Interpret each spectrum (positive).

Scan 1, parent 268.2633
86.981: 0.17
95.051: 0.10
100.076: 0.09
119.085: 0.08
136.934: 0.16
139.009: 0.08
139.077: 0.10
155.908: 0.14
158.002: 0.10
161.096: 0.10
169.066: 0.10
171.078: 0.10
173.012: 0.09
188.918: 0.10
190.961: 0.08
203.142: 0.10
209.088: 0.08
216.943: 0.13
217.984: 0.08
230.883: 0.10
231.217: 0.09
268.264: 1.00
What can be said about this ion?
Ion formula C17H34NO+; adduct and structure open. Another ion of the same compound would help confirm this. Some main peaks are unassigned, so the spectrum may be mixed. Eluted at 7.3 min.

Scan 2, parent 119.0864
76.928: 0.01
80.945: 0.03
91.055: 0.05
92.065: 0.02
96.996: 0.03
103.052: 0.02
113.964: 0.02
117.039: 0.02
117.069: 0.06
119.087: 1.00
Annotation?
Mass differences fit C2H4 to 91.055. Low-mass fragments fit 91.055 C7H7+. No formula scored well. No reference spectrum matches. Eluted at 7.5 min.

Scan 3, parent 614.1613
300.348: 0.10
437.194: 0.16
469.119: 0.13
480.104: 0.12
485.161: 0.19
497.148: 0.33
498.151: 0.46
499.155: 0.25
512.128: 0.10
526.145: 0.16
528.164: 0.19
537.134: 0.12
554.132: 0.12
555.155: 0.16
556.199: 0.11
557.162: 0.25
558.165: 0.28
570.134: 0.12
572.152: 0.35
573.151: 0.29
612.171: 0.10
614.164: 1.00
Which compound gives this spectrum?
Mass differences fit C2H2O to 572.152, C3H2O3 to 528.164. No formula scored well. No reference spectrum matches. Eluted at 7.6 min.

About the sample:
Organism: Mus musculus
Acquired on: maXis 4G
Sample metadata: material: peripheral blood plasma; extract: methanol; dose: undiluted; setting: germ-free
Title: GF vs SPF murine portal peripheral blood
